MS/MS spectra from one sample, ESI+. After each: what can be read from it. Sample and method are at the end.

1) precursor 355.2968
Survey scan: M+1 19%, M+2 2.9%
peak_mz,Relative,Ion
44.0499,63,C2H6N+
56.0486,22,C3H6N+
57.0702,20,C4H9+
60.0454,65,
69.0703,17,C5H9+
74.0597,13,C3H8NO+
79.0535,17,C6H7+
81.0704,26,C6H9+
83.0853,33,C6H11+
84.0463,12,
85.0400,54,C3H5N2O+
87.0564,26,
95.0860,25,C7H11+
97.1018,14,C7H13+
111.1167,13,C8H15+
117.0657,19,C4H9N2O2+
121.1009,34,C9H13+
149.1318,16,C11H17+
237.2190,12,
252.2694,16,C17H34N+
280.2620,94,
355.2955,100,precursor
Interpretation: Best ion formula, uncertain: C20H39N2O3+. Estimated probability 0.70. Eluted at 2.7 min. Collision energy 20.

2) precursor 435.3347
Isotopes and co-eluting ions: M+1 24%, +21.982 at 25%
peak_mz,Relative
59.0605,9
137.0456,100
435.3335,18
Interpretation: Fragments with one fitting formula: 137.0456 C5H5N4O+, 59.0605 C2H7N2+. Eluted at 3.0 min. Collision energy 20.

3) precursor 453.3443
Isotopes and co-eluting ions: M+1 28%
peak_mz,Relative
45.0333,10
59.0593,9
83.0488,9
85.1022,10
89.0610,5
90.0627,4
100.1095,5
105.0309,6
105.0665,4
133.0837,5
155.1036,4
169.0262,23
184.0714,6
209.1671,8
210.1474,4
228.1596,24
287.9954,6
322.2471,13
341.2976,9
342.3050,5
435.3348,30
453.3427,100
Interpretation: Fragments with one fitting formula: 83.0488 C5H7O+, 45.0333 C2H5O+. Eluted at 3.2 min. Collision energy 20.

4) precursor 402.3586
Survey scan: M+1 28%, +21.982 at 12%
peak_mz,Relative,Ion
57.0698,6,C4H9+
59.0609,16,
69.0300,5,
71.0840,6,
86.0603,32,C4H8NO+
87.0445,8,C4H7O2+
89.0594,9,
95.0859,6,C7H11+
103.0383,5,C4H7O3+
104.9901,7,
111.1158,6,C8H15+
127.1091,4,
129.0176,10,
162.0724,5,
185.0773,4,
204.1356,4,
219.2128,5,
283.2621,100,C18H35O2+
284.2673,8,
370.2374,7,
370.3299,11,C22H44NO3+
402.3583,26,precursor
Interpretation: Best ion formula, uncertain: C23H48NO4+. This scan alone may not settle the call. Estimated probability 0.76. Eluted at 3.2 min. Collision energy 20.

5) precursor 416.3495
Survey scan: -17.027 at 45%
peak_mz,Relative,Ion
59.0604,100,C2H7N2+
116.0705,4,
173.0591,6,C11H9O2+
175.1118,6,C12H15O+
175.1416,3,
177.1113,3,
180.1438,5,
191.1030,4,
208.9096,11,
221.2298,3,
243.2122,3,
273.1796,4,C13H25N2O4+
276.1678,5,
290.2127,3,
297.2774,3,
357.1481,3,
381.3140,5,
399.3274,24,
404.4007,3,
Interpretation: Best ion formula, uncertain: C22H46N3O4+. Estimated probability 0.70. Eluted at 3.3 min. Collision energy 20.

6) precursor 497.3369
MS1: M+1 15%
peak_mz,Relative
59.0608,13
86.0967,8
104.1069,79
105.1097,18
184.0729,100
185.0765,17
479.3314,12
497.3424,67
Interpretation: Candidate ion formulas, none certain: C23H50N2O7P+ (score 0.79, explains 74%). Assuming C23H50N2O7P+: assigned ions: 184.0729 C5H15NO4P+, 104.1069 C5H14NO+, 86.0967 C5H12N+, 59.0608 C2H7N2+. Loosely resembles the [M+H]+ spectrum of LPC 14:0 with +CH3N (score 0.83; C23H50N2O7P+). Eluted at 2.6 min. Collision energy 20.

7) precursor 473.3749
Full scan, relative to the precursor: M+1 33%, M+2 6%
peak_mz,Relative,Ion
59.0607,100,C2H7N2+
415.3199,5,C27H43O3+
Interpretation: Best ion formula, uncertain: C29H49N2O3+. Estimated probability 0.68. Eluted at 2.4 min. Collision energy 20.
Structure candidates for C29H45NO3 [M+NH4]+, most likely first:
  O-Acetylsolasodine, CC(=O)OC1CCC2(C)C(=CCC3C2CCC2(C)C3CC3OC4(CCC(C)CN4)C(C)C32)C1 0.08
  N-Acetylsolasodine, CC(=O)N1CC(C)CCC12OC1CC3C4CC=C5CC(O)CCC5(C)C4CCC3(C)C1C2C 0.04
  something else 0.88

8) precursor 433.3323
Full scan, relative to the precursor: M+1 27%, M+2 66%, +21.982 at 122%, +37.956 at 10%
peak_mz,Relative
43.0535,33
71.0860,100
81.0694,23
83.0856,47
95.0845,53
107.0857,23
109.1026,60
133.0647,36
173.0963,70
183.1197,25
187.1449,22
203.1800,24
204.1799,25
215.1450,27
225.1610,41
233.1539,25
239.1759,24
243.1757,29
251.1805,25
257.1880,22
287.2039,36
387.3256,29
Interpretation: Ion formula C27H45O4+; adduct and structure open. Eluted at 3.0 min. Collision energy 20.

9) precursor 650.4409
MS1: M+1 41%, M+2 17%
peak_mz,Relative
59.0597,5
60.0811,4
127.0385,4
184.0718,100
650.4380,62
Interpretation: Best ion formula, uncertain: C33H65NO9P+. This scan alone may not settle the call. Eluted at 3.1 min. Collision energy 20.

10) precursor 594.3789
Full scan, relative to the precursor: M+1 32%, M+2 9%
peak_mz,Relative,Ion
184.0726,100,C5H15NO4P+
594.3745,45,precursor
Interpretation: Tentatively the lipid PC 21:1;O (C29H56NO9P, [M+H]+). Estimated probability 0.54. Eluted at 2.6 min. Collision energy 20.

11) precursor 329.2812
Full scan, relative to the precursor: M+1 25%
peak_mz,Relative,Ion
43.0543,16,C3H7+
44.0499,50,C2H6N+
57.0703,51,C4H9+
60.0449,60,C2H6NO+
61.0397,17,
67.0544,15,C5H7+
69.0698,29,C5H9+
71.0855,23,C5H11+
74.0596,18,C3H8NO+
81.0692,32,C6H9+
83.0854,27,C6H11+
85.0405,56,C3H5N2O+
87.0559,43,C3H7N2O+
93.0698,24,C7H9+
95.0859,34,C7H11+
97.1001,32,C7H13+
103.0496,14,C3H7N2O2+
226.2525,76,C15H32N+
236.2372,28,C16H30N+
254.2481,100,C16H32NO+
269.2469,26,C17H33O2+
329.2798,67,precursor
Interpretation: Best ion formula, uncertain: C18H37N2O3+. This spectrum alone may not be enough to confirm it. Estimated probability 0.66. Eluted at 2.5 min. Collision energy 20.
Structure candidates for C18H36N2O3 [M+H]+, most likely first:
  Lauroyl Lysine, CCCCCCCCCCCC(=O)NCCCCC(N)C(=O)O 0.50
  something else 0.50

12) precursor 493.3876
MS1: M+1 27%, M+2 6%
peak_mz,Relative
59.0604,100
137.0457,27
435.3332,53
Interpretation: Fragments with one fitting formula: 137.0457 C5H5N4O+, 59.0604 C2H7N2+. Candidate ion formulas, none certain: C26H49N6O3+ (score 0.39, explains 79%); C24H54N4O4P+ (score 0.30, explains 84%). Eluted at 3.0 min. Collision energy 20.

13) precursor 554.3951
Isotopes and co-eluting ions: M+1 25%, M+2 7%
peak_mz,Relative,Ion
104.1069,29,C5H14NO+
184.0729,17,C5H15NO4P+
478.3303,6,C24H49NO6P+
496.3391,100,C24H51NO7P+
497.3426,5,
Interpretation: Likely formula C26H53N2O7P ([M+NH4]+, ion C26H57N3O7P+). Estimated probability 0.70. Eluted at 2.6 min. Collision energy 20.

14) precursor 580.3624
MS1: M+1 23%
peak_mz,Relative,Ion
184.0727,100,C5H15NO4P+
580.3597,38,precursor
Interpretation: Likely formula C28H54NO9P ([M+H]+, ion C28H55NO9P+). Likely class: Glycerophospholipids. Estimated probability 0.91. Eluted at 2.6 min. Collision energy 20.

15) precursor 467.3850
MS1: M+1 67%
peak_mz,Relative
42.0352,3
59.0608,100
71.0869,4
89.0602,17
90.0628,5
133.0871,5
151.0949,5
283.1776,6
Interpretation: Fragments with one fitting formula: 89.0602 C4H9O2+, 59.0608 C2H7N2+. Eluted at 3.1 min. Collision energy 20.

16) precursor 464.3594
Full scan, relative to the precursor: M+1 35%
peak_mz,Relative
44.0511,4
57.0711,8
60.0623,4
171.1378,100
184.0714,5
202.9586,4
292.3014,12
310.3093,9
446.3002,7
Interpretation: Fragments with one fitting formula: 171.1378 C10H19O2+. Candidate ion formulas, none certain: C24H50NO7+ (score 0.27, explains 35%). Eluted at 3.2 min. Collision energy 20.

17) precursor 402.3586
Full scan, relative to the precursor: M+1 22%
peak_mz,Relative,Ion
43.0194,6,
59.0618,4,
86.0574,7,
128.9524,4,
131.0849,4,C10H11+
139.0028,13,
157.0115,4,
171.1163,10,C13H15+
185.0820,6,
219.1251,7,
222.1372,5,
235.9594,4,
240.2662,5,
283.2627,100,C18H35O2+
284.2693,4,
286.9873,7,
287.0226,3,
304.8953,4,
326.2772,8,
326.3060,75,C20H40NO2+
342.8864,5,
402.3562,21,precursor
Interpretation: Best ion formula, uncertain: C23H48NO4+. Estimated probability 0.80. Eluted at 2.5 min. Collision energy 20.

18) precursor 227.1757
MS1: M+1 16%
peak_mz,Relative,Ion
55.0527,6,
62.9806,8,
83.0869,10,
96.0809,17,C6H10N+
100.1119,100,C6H14N+
114.0925,12,
130.1724,4,
227.1731,29,precursor
Interpretation: Best ion formula, uncertain: C12H23N2O2+. This spectrum alone may not be enough to confirm it. Estimated probability 0.64. Eluted at 2.7 min. Collision energy 20.

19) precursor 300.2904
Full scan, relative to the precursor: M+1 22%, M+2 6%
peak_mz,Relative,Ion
43.0533,10,C3H7+
44.0506,33,
57.0696,19,C4H9+
62.0602,100,C2H8NO+
63.0790,5,
71.0846,12,C5H11+
81.0721,4,
83.0844,4,
85.0990,5,
95.0856,6,C7H11+
109.1024,3,
137.1321,3,
269.0851,7,
283.2623,8,C18H35O2+
300.2939,10,
Interpretation: Ion formula C18H38NO2+; adduct and structure open. This scan alone may not settle the call. Estimated probability 0.97. Eluted at 3.2 min. Collision energy 20.

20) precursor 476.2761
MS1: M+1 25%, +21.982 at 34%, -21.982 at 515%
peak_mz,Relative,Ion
59.0590,9,
89.0626,5,
133.0877,5,
175.0955,6,C8H15O4+
177.1113,6,C8H17O4+
192.1083,5,
277.0695,6,
283.1874,13,C14H28NaO4+
309.2751,5,C18H38NaO2+
312.1609,11,
313.2716,17,
397.3104,7,
415.2227,22,C19H37NaO6P+
416.2228,5,
416.9252,3,
433.2309,100,C19H39NaO7P+
434.2323,6,
458.2527,3,
458.3941,3,
476.2710,26,precursor
Interpretation: Tentatively the lipid LPE 16:0 (C21H44NO7P, [M+Na]+). Estimated probability 0.57. Eluted at 2.7 min. Collision energy 20.

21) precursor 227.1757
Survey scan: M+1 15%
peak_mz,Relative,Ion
55.0192,26,
62.9822,14,
67.0572,5,
68.0495,8,C4H6N+
83.0844,6,
95.0757,22,
96.0828,5,
100.1117,100,C6H14N+
101.0333,13,
176.1638,3,
209.1608,10,
210.1473,15,
Interpretation: Best ion formula, uncertain: C12H23N2O2+. Estimated probability 0.75. Eluted at 3.2 min. Collision energy 20.

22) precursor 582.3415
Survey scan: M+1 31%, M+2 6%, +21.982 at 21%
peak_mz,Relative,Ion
44.0496,14,C2H6N+
142.0261,24,C2H9NO4P+
341.3043,7,C21H41O3+
441.3210,100,C25H45O6+
442.3242,8,
Interpretation: Tentatively the lipid PE 22:1;O2 (C27H52NO10P, [M+H]+). Estimated probability 0.80. Eluted at 2.8 min. Collision energy 20.

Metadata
Species named by the depositors: Mesocricetus auratus
MS platform: Agilent 6545 QTOF
This injection: chromatography: Reversed phase; Agilent InfinityLab Poroshell 120 EC-C18 (100 x 3mm,2.7um); material: Brain
Study: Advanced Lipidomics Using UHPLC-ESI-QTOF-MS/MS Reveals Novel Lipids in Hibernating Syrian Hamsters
